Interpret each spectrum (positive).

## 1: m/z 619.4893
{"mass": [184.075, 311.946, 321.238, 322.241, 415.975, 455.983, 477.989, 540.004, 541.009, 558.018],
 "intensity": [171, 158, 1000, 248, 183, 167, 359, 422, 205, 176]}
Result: Best ion formula, uncertain: C36H68NaO6+. A better scan would help confirm this. Some main peaks are unassigned, so the spectrum may be mixed. Retention 471 s.

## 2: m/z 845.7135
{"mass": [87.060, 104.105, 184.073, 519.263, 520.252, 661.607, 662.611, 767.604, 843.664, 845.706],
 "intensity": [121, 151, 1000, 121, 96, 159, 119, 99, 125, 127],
 "ion": ["", "", "C5H15NO4P+", "", "", "", "C42H80NO4+", "", "", "precursor"]}
Result: Probably PC O-40:2, C48H94NO7P, as [M+NH4]+. Retention 500 s.

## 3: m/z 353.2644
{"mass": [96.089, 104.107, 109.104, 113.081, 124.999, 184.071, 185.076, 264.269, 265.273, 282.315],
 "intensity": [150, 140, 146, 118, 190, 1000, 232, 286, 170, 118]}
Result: By mass alone: 104.107 C5H14NO+. No formula scored well. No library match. Retention 497 s.

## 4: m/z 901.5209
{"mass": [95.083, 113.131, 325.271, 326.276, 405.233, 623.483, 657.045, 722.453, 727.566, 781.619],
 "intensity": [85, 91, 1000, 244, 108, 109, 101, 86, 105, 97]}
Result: By mass alone: 113.131 C8H17+. No formula scored well. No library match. Retention 479 s.

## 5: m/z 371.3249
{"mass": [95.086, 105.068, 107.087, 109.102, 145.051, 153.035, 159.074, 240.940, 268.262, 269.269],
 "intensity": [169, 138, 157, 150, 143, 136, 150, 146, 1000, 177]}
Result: Ion formula C21H43N2O3+; adduct and structure open. A better scan would help confirm this. Retention 363 s.

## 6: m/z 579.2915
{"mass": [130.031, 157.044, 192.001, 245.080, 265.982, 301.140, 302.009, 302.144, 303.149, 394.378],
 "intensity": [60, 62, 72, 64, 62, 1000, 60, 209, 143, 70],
 "ion": ["", "", "", "", "", "C16H22NaO4+", "", "", "", ""]}
Result: Best ion formula, uncertain: C32H44NaO8+. A better scan would help confirm this. Retention 441 s.

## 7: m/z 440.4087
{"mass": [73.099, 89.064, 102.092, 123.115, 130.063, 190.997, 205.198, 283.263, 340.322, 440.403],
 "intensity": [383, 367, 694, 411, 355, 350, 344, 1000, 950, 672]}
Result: By mass alone: 102.092 C5H12NO+. No formula scored well. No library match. Retention 476 s.

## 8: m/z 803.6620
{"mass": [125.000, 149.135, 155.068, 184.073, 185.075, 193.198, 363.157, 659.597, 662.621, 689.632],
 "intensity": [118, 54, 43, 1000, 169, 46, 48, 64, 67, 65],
 "ion": ["", "", "", "C5H15NO4P+", "", "", "", "", "C39H85NO4P+", ""]}
Result: Probably SM 40:1;O3, C45H91N2O7P, as [M+H]+. Retention 485 s.

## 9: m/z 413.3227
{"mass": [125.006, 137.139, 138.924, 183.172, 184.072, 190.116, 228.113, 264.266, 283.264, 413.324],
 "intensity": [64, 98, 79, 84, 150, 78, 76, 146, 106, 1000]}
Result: No formula scored well. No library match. Retention 506 s.

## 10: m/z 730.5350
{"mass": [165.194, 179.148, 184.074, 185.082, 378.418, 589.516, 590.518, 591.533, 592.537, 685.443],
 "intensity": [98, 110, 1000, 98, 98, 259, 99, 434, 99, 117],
 "ion": ["", "", "C5H15NO4P+", "C9H13O4+", "", "C38H69O4+", "", "C38H71O4+", "", ""]}
Result: Best ion formula, uncertain: C40H77NO8P+. Retention 519 s.

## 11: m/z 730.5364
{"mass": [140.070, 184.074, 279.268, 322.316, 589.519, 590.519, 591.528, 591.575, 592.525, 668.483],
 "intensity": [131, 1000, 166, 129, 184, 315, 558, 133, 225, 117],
 "ion": ["C7H10NO2+", "", "C19H35O+", "", "C38H69O4+", "", "", "C39H75O3+", "", ""]}
Result: Best ion formula, uncertain: C40H77NO8P+. Retention 484 s.

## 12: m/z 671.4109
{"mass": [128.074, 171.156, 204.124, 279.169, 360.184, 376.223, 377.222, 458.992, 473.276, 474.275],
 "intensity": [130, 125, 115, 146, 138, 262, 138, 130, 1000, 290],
 "ion": ["", "", "", "C15H23N2O3+", "C21H22N5O+", "C20H30N3O4+", "C24H29N2O2+", "", "C25H37N4O5+", ""]}
Result: Best ion formula, uncertain: C35H55N6O7+. A better scan would help confirm this. Retention 256 s.

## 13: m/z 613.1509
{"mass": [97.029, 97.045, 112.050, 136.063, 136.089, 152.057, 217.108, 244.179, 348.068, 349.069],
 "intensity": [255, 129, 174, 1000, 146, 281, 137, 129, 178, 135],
 "ion": ["C5H5O2+", "", "C4H6N3O+", "", "", "", "", "", "", ""]}
Result: Ion C20H26N10O11P+, likely [M+H]+ of C20H25N10O11P; structure open. Likely class: Purine nucleotides. Retention 70 s.
Candidates for C20H25N10O11P [M+H]+, with the chance of each: Nc1nc2c(ncn2C2OC(COP(=O)(O)OC3C(CO)OC(n4cnc5c(N)ncnc54)C3O)C(O)C2O)c(=O)[nH]1: 0.18; Nc1nc2c(ncn2C2OC(CO)C(O)C2OP(=O)(O)OCC2OC(n3cnc4c(N)ncnc43)C(O)C2O)c(=O)[nH]1: 0.09; Nc1nc2c(ncn2C2OC(CO)C(OP(=O)(O)OCC3OC(n4cnc5c(N)ncnc54)C(O)C3O)C2O)c(=O)[nH]1: 0.07; Nc1nc2c(ncn2C2OC(COP(=O)(O)OCC3OC(n4cnc5c(N)ncnc54)C(O)C3O)C(O)C2O)c(=O)[nH]1: 0.05; COC1OC(n2cnc3c(=O)[nH]c(N)nc32)C(O)C1OP(=O)(O)OCC1OC(n2cnc3c(N)ncnc32)C(O)C1O: 0.03; none of these: 0.58

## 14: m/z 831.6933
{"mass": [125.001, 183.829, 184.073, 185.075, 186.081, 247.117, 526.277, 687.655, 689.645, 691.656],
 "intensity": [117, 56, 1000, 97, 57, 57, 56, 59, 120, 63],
 "ion": ["C2H6O4P+", "", "C5H15NO4P+", "", "", "", "", "", "", ""]}
Result: Best ion formula, uncertain: C47H96N2O7P+. Retention 446 s.

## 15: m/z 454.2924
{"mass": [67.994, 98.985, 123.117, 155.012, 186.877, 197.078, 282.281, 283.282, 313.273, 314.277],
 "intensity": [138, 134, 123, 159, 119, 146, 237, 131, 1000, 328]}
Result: Ion formula C21H45NO7P+; adduct and structure open. Retention 402 s.

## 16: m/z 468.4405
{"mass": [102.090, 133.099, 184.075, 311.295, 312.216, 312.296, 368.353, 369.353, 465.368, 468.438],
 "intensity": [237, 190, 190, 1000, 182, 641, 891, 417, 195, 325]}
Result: Best ion formula, uncertain: C29H58NO3+. Some main peaks are unassigned, so the spectrum may be mixed. Retention 507 s.

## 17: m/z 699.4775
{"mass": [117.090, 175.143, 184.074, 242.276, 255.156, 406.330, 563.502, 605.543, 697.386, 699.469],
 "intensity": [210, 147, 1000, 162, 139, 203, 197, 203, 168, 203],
 "ion": ["C6H13O2+", "C8H19N2O2+", "C5H15NO4P+", "", "", "C25H44NO3+", "", "", "", "precursor"]}
Result: Best ion formula, uncertain: C37H68N2O8P+. Retention 548 s.

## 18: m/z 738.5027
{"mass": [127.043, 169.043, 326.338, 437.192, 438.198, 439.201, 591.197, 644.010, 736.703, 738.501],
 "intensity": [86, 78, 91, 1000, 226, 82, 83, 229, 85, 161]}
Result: Best ion formula, uncertain: C41H73NO8P+. A better scan would help confirm this. Some main peaks are unassigned, so the spectrum may be mixed. Retention 370 s.

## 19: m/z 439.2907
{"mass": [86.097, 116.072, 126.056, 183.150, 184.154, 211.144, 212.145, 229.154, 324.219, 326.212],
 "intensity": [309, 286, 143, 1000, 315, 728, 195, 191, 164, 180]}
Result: By mass alone: 116.072 C5H10NO2+, 86.097 C5H12N+. Possible markers: 86.097 (leucine or isoleucine immonium). No formula scored well. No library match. Retention 221 s.

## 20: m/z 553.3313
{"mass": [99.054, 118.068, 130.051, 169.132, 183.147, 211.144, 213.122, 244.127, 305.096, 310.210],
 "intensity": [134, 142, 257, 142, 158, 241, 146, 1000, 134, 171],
 "ion": ["C4H7N2O+", "", "C5H8NO3+", "", "", "C11H19N2O2+", "", "C5H18N5O6+", "", "C11H28N5O5+"]}
Result: Ion C26H45N6O7+, likely [M+H]+ of C26H44N6O7; structure open. A better scan would help confirm this. Retention 188 s.
Candidates for C26H44N6O7 [M+H]+, with the chance of each: CC(C)CC(N)C(=O)N1CCCC1C(=O)NC(C(=O)N1CCCC1C(=O)NC(CCC(N)=O)C(=O)O)C(C)C: 0.38; CCC(C)C(N)C(=O)N1CCCC1C(=O)NC(C(=O)N1CCCC1C(=O)NC(CCC(N)=O)C(=O)O)C(C)C (in silico): 0.05; none of these: 0.57

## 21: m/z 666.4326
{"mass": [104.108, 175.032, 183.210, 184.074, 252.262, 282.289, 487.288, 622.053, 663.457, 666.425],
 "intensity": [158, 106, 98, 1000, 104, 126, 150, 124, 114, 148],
 "ion": ["C5H14NO+", "", "C13H27+", "C5H15NO4P+", "", "", "", "", "", ""]}
Result: Best ion formula, uncertain: C33H65NO10P+. Retention 444 s.

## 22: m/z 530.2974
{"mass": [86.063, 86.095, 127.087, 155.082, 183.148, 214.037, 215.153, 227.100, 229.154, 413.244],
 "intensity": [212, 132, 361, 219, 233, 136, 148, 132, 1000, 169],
 "ion": ["", "", "C6H11N2O+", "C7H11N2O2+", "", "", "C14H19N2+", "C5H15N4O6+", "C11H21N2O3+", "C24H33N2O4+"]}
Result: Best ion formula, uncertain: C27H40N5O6+. A better scan would help confirm this. Retention 236 s.
Candidates for C27H39N5O6 [M+H]+, with the chance of each: CCC(C)C(NC(=O)C1CCCN1C(=O)C(Cc1ccccc1)NC(=O)C1CCCN1C(=O)CN)C(=O)O: 0.13; CC(C)CC(NC(=O)C1CCCN1C(=O)C(Cc1ccccc1)NC(=O)C1CCCN1C(=O)CN)C(=O)O: 0.08; CC=C(NC(=O)C(C)N)C(=O)NC(Cc1ccccc1)C(=O)N1CCCC1C(=O)NC(CC(C)C)C(=O)O (in silico): 0.03; none of these: 0.76

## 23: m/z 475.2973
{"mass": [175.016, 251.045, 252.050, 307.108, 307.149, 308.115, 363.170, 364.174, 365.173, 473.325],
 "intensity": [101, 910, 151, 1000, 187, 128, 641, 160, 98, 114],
 "ion": ["", "C12H12O4P+", "", "C16H20O4P+", "", "", "C20H28O4P+", "", "", ""]}
Result: Best ion formula, uncertain: C28H44O4P+. Likely class: Organic phosphoric acids and derivatives. Retention 489 s.
Candidates for C28H43O4P [M+H]+, with the chance of each: CC(C)(C)CC(C)(C)c1ccc(OP(=O)(O)Oc2ccc(C(C)(C)CC(C)(C)C)cc2)cc1: 0.37; bis(2,4-ditert-butylphenyl) hydrogen phosphate, CC(C)(C)c1ccc(OP(=O)(O)Oc2ccc(C(C)(C)C)cc2C(C)(C)C)c(C(C)(C)C)c1: 0.11; bis(4-tert-butylphenyl) 2-ethylhexyl phosphate, CCCCC(CC)COP(=O)(Oc1ccc(C(C)(C)C)cc1)Oc1ccc(C(C)(C)C)cc1: 0.08; CC(C)(C)CC(C)(C)c1ccccc1OP(=O)(O)Oc1ccccc1C(C)(C)CC(C)(C)C: 0.04; bis(4-octylphenyl) hydrogen phosphate, CCCCCCCCc1ccc(OP(=O)(O)Oc2ccc(CCCCCCCC)cc2)cc1: 0.03; none of these: 0.37

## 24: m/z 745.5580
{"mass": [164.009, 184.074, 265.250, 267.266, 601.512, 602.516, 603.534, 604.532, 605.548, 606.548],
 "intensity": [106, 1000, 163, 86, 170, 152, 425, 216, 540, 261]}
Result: No formula scored well. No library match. Retention 568 s.

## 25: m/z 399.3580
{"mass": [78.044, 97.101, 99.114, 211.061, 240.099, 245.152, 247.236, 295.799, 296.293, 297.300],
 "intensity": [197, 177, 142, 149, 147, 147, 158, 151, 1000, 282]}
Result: Ion C23H47N2O3+, likely [M+H]+ of C23H46N2O3; structure open. Retention 402 s.

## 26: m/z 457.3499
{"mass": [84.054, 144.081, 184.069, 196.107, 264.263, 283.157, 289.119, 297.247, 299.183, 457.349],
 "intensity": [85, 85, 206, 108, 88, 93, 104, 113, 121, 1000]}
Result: By mass alone: 144.081 C10H10N+. No formula scored well. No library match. Retention 504 s.

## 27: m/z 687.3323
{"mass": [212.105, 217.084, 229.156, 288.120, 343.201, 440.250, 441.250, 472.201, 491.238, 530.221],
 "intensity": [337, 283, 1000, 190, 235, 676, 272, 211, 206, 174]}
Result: No formula scored well. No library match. Retention 246 s.

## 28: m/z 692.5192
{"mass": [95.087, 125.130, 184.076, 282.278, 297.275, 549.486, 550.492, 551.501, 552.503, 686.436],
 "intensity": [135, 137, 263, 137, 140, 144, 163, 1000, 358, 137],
 "ion": ["", "", "C12H10NO+", "C18H36NO+", "", "C35H65O4+", "C31H69NO4P+", "C35H67O4+", "", ""]}
Result: Best ion formula, uncertain: C37H75NO8P+. Likely class: Glycerophospholipids. Retention 481 s.

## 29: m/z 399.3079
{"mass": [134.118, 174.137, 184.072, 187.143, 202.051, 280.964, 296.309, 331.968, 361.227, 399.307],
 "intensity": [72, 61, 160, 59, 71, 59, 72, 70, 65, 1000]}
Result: By mass alone: 134.118 C6H16NO2+. No formula scored well. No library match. Retention 481 s.

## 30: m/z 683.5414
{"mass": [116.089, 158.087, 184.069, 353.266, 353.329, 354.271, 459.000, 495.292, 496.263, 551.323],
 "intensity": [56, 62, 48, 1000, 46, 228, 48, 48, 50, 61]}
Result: Ion formula C38H76NaO8+; adduct and structure open. A better scan would help confirm this. Retention 506 s.

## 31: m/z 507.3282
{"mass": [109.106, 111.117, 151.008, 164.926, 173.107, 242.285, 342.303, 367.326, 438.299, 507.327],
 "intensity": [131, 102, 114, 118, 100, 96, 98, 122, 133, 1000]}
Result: Best ion formula, uncertain: C27H48NaO7+. This ion alone may not settle the call. Retention 448 s.

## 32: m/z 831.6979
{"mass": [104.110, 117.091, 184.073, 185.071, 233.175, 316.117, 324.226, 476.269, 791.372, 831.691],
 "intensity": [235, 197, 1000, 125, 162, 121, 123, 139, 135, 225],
 "ion": ["", "C6H13O2+", "C5H15NO4P+", "", "C12H25O4+", "", "", "", "", "precursor"]}
Result: A weak lead: SM 42:1;O3, C47H95N2O7P, [M+H]+. Retention 401 s.

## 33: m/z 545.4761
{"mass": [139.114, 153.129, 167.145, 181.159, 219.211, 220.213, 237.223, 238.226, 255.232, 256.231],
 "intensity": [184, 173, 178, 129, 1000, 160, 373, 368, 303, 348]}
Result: By mass alone: 167.145 C11H19O+. No formula scored well. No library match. Retention 408 s.

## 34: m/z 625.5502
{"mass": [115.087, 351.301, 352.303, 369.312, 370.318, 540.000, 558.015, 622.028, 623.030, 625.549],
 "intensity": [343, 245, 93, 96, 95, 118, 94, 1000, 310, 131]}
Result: Best ion formula, uncertain: C37H73N2O5+. Some main peaks are unassigned, so the spectrum may be mixed. Retention 491 s.

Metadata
Study organism: Homo sapiens
Instrument: maXis
Preparation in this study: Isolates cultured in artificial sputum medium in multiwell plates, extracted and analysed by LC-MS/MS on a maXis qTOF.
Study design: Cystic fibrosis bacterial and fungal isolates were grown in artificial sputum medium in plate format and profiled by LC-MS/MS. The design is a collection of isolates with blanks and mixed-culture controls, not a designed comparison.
Sample: material: culture; medium: artificial sputum medium
Title: CF Strains ASM Media
